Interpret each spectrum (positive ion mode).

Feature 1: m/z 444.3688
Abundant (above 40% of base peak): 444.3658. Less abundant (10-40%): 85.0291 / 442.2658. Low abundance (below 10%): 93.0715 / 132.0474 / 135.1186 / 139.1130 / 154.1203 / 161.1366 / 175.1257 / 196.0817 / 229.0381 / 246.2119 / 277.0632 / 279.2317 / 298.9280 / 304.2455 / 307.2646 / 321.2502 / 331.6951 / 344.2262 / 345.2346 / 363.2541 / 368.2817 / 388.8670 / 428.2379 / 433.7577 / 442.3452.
Small ions: 85.0291 C4H5O2+. No formula scored well. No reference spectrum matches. Observed at 6.5 min.

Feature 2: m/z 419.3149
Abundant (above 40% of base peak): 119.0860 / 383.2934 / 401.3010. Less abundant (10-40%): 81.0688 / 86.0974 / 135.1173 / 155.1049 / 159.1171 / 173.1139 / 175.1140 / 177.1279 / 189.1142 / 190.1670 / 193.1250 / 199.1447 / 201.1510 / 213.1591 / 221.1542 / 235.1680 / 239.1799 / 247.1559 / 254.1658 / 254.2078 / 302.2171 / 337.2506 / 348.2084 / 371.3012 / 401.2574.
Mass differences fit 2 H2O to 383.2934. Small ions: 159.1171 C12H15+, 135.1173 C10H15+, 119.0860 C9H11+. No formula scored well. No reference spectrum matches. Observed at 6.6 min.

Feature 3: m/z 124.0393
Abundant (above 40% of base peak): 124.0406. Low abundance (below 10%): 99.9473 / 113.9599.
Tentative composition C6H6NO2+. Observed at 6.6 min.

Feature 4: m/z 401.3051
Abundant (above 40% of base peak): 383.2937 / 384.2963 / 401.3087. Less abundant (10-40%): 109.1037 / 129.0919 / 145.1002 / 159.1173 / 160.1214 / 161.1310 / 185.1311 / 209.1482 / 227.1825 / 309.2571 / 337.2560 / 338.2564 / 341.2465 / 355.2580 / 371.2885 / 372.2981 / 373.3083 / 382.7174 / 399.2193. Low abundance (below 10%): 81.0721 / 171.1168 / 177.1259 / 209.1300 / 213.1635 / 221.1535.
Small ions: 171.1168 C13H15+, 159.1173 C12H15+, 129.0919 C7H13O2+. No formula scored well. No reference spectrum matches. Observed at 6.6 min.

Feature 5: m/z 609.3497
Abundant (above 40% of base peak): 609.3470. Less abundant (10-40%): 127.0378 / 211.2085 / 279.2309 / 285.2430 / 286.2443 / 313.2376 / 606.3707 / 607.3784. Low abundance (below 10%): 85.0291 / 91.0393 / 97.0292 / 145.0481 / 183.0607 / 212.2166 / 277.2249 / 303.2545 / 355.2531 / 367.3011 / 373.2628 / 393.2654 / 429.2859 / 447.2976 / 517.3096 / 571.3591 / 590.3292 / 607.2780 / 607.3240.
Mass differences fit C6H10O5 to 447.2976, C6H12O6 to 429.2859, C12H20O10 to 285.2430. Small ions: 97.0292 C5H5O2+, 91.0393 C3H7O3+, 85.0291 C4H5O2+. No formula scored well. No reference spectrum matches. Observed at 6.7 min.

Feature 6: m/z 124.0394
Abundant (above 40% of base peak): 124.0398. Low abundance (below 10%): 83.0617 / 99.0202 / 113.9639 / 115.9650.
Tentative composition C6H6NO2+. Observed at 6.7 min.

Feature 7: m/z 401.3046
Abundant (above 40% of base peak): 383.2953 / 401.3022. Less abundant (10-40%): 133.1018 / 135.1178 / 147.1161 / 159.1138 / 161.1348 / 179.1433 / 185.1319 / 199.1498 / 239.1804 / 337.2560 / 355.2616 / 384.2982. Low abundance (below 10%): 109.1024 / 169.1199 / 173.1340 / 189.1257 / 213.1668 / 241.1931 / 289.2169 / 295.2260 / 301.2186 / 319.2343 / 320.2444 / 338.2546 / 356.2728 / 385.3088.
Mass differences fit H2O to 383.2953. Small ions: 135.1178 C10H15+, 133.1018 C10H13+. No formula scored well. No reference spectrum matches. Observed at 6.6 min.

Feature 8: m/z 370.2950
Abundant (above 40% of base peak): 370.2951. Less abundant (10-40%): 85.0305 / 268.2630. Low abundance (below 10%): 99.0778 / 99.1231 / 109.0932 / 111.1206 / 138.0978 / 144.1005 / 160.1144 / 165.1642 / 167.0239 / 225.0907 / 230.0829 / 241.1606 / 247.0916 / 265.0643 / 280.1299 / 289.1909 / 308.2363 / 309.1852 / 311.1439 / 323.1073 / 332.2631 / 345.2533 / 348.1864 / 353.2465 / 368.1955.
Tentative composition C21H40NO4+. Observed at 6.6 min.

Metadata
Sample origin: Mus musculus
Mass spectrometer: maXis
Preparation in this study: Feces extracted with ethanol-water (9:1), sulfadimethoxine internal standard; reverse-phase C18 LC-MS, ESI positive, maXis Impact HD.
Treatment: high-fat diet
Method: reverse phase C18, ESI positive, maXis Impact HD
Material: feces
Antibiotics: none
Extract: ethanol-water (9:1)
Health: obese only
Strain: C57Bl/6
Time: 6 months
Genotype: wild type
Data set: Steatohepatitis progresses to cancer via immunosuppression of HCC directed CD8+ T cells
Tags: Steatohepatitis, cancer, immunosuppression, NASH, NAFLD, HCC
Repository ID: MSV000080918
